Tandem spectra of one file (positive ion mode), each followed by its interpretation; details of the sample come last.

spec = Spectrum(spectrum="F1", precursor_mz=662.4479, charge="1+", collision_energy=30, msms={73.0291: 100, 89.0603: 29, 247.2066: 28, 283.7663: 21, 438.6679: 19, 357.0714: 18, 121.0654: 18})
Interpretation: Not annotated. Retention 11.7 min.

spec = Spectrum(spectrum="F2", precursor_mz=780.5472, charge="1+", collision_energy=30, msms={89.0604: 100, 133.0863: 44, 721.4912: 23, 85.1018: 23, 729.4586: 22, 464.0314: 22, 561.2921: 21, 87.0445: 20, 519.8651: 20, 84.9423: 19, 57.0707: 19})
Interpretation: No confident match or formula. Retention 11.8 min.

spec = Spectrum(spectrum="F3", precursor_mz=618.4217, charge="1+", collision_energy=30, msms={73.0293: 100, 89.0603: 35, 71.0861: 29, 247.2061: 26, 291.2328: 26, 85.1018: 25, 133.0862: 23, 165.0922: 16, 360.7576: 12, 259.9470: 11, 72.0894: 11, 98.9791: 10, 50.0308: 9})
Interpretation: Ion formula probably C32H60NO10+. (p = 0.63). Retention 11.9 min.
Fragment ions: m/z 71.0861 C5H11+; m/z 73.0293 C3H5O2+; m/z 85.1018 C6H13+; m/z 89.0603 C4H9O2+; m/z 133.0862 C6H13O3+; m/z 165.0922 C10H13O2+; m/z 247.2061 C17H27O+; m/z 291.2328 C19H31O2+
Ranked candidates for C32H56O10 [M+NH4]+: CCCCCCCCCc1ccc(OCCOCCOCCOCCOCCOCCOCCOCCOC=O)cc1 (in silico) (10%); CCCCCCCCCc1ccc(OCCOCCOCCOCCOCCOCCOCCOCCC(=O)O)cc1 (4%); other (86%)

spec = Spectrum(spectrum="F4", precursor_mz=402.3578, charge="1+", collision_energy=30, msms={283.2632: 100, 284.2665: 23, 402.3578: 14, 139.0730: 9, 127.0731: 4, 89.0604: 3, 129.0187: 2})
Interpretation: Ion formula probably C23H48NO4+. (p = 0.76). Retention 12.0 min.
Fragment ions: m/z 283.2632 C18H35O2+ (C5H13NO2 lost); m/z 402.3578 C23H48NO4+ precursor
Ranked candidates for C23H48NO4 [M]+: 2-hexadecanoyloxyethyl-bis(2-hydroxyethyl)-methylazanium, CCCCCCCCCCCCCCCC(=O)OCC[N+](C)(CCO)CCO (30%); other (70%)

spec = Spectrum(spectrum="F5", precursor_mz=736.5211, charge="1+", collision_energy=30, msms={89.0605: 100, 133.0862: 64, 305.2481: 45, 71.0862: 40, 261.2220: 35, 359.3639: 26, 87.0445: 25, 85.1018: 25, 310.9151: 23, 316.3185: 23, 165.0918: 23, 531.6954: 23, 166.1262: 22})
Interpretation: Likely formula C38H70O12 ([M+NH4]+, ion C38H74NO12+). (p = 0.76). Retention 12.2 min.
Fragment ions: m/z 71.0862 C5H11+; m/z 85.1018 C6H13+; m/z 87.0445 C4H7O2+; m/z 89.0605 C4H9O2+; m/z 133.0862 C6H13O3+; m/z 165.0918 C10H13O2+; m/z 261.2220 C18H29O+; m/z 305.2481 C20H33O2+
Ranked candidates for C38H70O12 [M+NH4]+: CCCCCCCCCCc1ccc(OCCOCCOCCOCCOCCOCCOCCOCCOCCOCCOCCO)cc1 (in silico) (12%); other (88%)

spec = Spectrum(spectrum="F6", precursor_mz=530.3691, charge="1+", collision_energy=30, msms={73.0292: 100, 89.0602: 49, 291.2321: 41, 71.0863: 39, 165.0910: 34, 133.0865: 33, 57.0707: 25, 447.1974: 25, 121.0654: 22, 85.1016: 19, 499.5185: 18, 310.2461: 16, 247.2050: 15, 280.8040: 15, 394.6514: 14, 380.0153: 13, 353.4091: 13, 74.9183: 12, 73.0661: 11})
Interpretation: Likely formula C28H48O8 ([M+NH4]+, ion C28H52NO8+). (p = 0.81). Retention 12.2 min.
Fragment ions: m/z 57.0707 C4H9+; m/z 71.0863 C5H11+; m/z 73.0292 C3H5O2+; m/z 85.1016 C6H13+; m/z 121.0654 C8H9O+; m/z 165.0910 C10H13O2+; m/z 291.2321 C19H31O2+

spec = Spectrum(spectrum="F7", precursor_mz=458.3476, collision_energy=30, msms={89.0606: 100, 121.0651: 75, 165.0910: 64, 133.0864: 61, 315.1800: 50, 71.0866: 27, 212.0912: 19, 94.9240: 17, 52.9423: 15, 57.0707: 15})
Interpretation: [M+NH4]+ of C25H44O6; a weak lead is CCCCCCCCCc1ccc(OCCOCCOCCOCCOCCO)cc1 or something close to it. (p = 0.51). Retention 12.3 min.
Fragment ions: m/z 57.0707 C4H9+; m/z 71.0866 C5H11+; m/z 121.0651 C8H9O+; m/z 165.0910 C10H13O2+
Ranked candidates for C25H44O6 [M+NH4]+: CCCCCCC(C)(C)c1ccc(OCCOCCOCCOCCOCCO)cc1 (27%); CCCCCCCCCc1ccc(OCCOCCOCCOCCOCCO)cc1 (25%); other (48%)

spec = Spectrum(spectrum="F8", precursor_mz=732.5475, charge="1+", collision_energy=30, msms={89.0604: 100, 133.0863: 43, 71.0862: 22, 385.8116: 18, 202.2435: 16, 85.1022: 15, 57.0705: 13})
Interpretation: [M+NH4]+ of C36H74O13; a weak lead is CCCCCCCCCCCCOCCOCCOCCOCCOCCOCCOCCOCCOCCOCCOCCOCCO or something close to it. Class: Organooxygen compounds. (p = 0.53). Retention 12.4 min.
Fragment ions: m/z 57.0705 C4H9+; m/z 71.0862 C5H11+; m/z 85.1022 C6H13+; m/z 89.0604 C4H9O2+; m/z 133.0863 C6H13O3+
Ranked candidates for C36H74O13 [M+NH4]+: CCCCCCCCCCCCOCCOCCOCCOCCOCCOCCOCCOCCOCCOCCOCCOCCO (53%); other (47%)

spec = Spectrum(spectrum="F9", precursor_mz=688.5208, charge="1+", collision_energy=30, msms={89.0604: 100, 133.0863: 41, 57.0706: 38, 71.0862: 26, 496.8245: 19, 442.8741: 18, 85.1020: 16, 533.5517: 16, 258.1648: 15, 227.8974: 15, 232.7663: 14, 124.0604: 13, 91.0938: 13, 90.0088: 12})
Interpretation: [M+NH4]+ of C34H70O12; a weak lead is CCCCCCCCCCCCOCCOCCOCCOCCOCCOCCOCCOCCOCCOCCOCCO or something close to it. Class: Organooxygen compounds. (p = 0.51). Retention 12.6 min.
Fragment ions: m/z 57.0706 C4H9+; m/z 71.0862 C5H11+; m/z 85.1020 C6H13+; m/z 89.0604 C4H9O2+; m/z 133.0863 C6H13O3+
Ranked candidates for C34H70O12 [M+NH4]+: CCCCCCCCCCCCOCCOCCOCCOCCOCCOCCOCCOCCOCCOCCOCCO (51%); other (49%)

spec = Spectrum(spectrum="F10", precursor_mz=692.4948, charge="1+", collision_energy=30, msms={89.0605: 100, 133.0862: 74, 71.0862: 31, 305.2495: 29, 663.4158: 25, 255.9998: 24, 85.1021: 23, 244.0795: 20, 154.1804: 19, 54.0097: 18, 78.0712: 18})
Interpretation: No annotation. Retention 12.6 min.

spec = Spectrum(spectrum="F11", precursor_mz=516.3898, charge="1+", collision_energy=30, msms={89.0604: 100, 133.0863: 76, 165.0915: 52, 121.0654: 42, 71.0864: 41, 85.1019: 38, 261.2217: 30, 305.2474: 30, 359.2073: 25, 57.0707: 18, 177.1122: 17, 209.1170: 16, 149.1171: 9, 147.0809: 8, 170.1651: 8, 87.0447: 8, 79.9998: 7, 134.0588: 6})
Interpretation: [M+NH4]+ of C28H50O7; a weak lead is CCCCCCCCCCc1ccc(OCCOCCOCCOCCOCCOCCO)cc1 or something close to it. (p = 0.52). Retention 12.6 min.
Fragment ions: m/z 57.0707 C4H9+; m/z 71.0864 C5H11+; m/z 85.1019 C6H13+; m/z 87.0447 C4H7O2+; m/z 121.0654 C8H9O+; m/z 147.0809 C10H11O+; m/z 149.1171 C7H17O3+; m/z 165.0915 C10H13O2+; m/z 209.1170 C12H17O3+; m/z 261.2217 C18H29O+; m/z 359.2073 C18H31O7+ (C10H23N lost)
Ranked candidates for C28H50O7 [M+NH4]+: CCCCCCCCCCc1ccc(OCCOCCOCCOCCOCCOCCO)cc1 (30%); CCCCCCCC(C)(C)c1ccc(OCCOCCOCCOCCOCCOCCO)cc1 (in silico) (3%); other (67%)

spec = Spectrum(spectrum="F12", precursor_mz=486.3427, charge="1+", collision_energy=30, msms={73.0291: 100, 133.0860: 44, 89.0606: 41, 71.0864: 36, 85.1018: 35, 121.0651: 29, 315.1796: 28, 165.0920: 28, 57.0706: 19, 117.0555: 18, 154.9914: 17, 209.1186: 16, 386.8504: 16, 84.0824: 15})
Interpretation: Likely formula C26H44O7 ([M+NH4]+, ion C26H48NO7+). (p = 0.78). Retention 12.7 min.
Fragment ions: m/z 57.0706 C4H9+; m/z 71.0864 C5H11+; m/z 73.0291 C3H5O2+; m/z 85.1018 C6H13+; m/z 117.0555 C5H9O3+; m/z 121.0651 C8H9O+; m/z 165.0920 C10H13O2+; m/z 209.1186 C12H17O3+

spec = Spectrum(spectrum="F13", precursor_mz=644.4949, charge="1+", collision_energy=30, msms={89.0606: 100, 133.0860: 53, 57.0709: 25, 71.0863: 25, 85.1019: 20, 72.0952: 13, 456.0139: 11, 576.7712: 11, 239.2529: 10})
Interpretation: [M+NH4]+ of C32H66O11; a weak lead is CCCCCCCCCCCCOCCOCCOCCOCCOCCOCCOCCOCCOCCOCCO or something close to it. Class: Organooxygen compounds. (p = 0.51). Retention 12.7 min.
Fragment ions: m/z 57.0709 C4H9+; m/z 71.0863 C5H11+; m/z 85.1019 C6H13+; m/z 89.0606 C4H9O2+; m/z 133.0860 C6H13O3+
Ranked candidates for C32H66O11 [M+NH4]+: CCCCCCCCCCCCOCCOCCOCCOCCOCCOCCOCCOCCOCCOCCO (51%); other (49%)

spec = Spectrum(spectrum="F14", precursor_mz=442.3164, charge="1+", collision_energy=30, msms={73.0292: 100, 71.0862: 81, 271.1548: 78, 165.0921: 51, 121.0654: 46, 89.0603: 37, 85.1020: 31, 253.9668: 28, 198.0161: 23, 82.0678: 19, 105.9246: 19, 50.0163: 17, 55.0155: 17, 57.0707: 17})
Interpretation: Likely formula C24H40O6 ([M+NH4]+, ion C24H44NO6+). (p = 0.85). Retention 12.9 min.
Fragment ions: m/z 57.0707 C4H9+; m/z 71.0862 C5H11+; m/z 73.0292 C3H5O2+; m/z 85.1020 C6H13+; m/z 121.0654 C8H9O+; m/z 165.0921 C10H13O2+; m/z 271.1548 C14H23O5+ (C10H21NO lost)

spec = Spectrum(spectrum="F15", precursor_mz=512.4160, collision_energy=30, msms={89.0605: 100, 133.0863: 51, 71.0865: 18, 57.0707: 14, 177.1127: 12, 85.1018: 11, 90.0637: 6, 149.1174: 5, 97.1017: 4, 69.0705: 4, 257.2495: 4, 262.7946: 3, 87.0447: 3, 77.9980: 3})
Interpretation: [M+NH4]+ of C26H54O8; a weak lead is Dodecylheptaglycol, CCCCCCCCCCCCOCCOCCOCCOCCOCCOCCOCCO or something close to it. Class: Organooxygen compounds. (p = 0.52). Retention 13.1 min.
Fragment ions: m/z 57.0707 C4H9+; m/z 71.0865 C5H11+; m/z 85.1018 C6H13+; m/z 89.0605 C4H9O2+; m/z 133.0863 C6H13O3+; m/z 149.1174 C7H17O3+; m/z 177.1127 C8H17O4+
Ranked candidates for C26H54O8 [M+NH4]+: Dodecylheptaglycol, CCCCCCCCCCCCOCCOCCOCCOCCOCCOCCOCCO (52%); other (48%)

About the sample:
Species named by the depositors: Reticulitermes speratus
Instrument: Q Exactive
Sample: tissue: Primary king midgut content; organism: Reticulitermes speratus; isolate: PKMC_MT548
Accession: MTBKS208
